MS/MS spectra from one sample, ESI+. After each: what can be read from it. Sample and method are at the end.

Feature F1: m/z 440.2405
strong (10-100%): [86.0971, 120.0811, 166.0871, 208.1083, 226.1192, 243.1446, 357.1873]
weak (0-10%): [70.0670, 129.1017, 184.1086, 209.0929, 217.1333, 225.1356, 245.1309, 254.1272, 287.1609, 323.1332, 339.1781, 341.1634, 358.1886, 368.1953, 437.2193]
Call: Low-mass fragments fit 120.0811 C8H10N+, 86.0971 C5H12N+. Commonly read as 120.0811 (phenylalanine immonium), 86.0971 (leucine or isoleucine immonium), though other structures fit. No confident formula. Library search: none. Retention time: 3.7 min.

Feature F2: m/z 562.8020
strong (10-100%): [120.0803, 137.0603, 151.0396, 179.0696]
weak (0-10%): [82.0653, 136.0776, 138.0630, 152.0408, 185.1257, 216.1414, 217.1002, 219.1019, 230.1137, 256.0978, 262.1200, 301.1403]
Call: Low-mass fragments fit 137.0603 C8H9O2+, 120.0803 C8H10N+, 82.0653 C5H8N+. No confident formula. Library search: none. Retention time: 3.7 min.

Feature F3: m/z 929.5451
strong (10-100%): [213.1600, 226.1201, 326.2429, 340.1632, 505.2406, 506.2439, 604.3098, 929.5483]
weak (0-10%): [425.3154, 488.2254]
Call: Ion C45H73N10O11+, likely [M+H]+ of C45H72N10O11; structure open. (p = 0.73). Retention time: 3.8 min.

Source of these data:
Species: Acinonyx jubatus
MS platform: maXis
Extract: 50% methanol
Treatment: diet transition phase 3
Method: C18 UHPLC, maXis Q-TOF, positive mode
Material: feces
Dataset: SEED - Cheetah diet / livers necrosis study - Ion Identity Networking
Keywords: cheetah, liver, diet, food, fecal
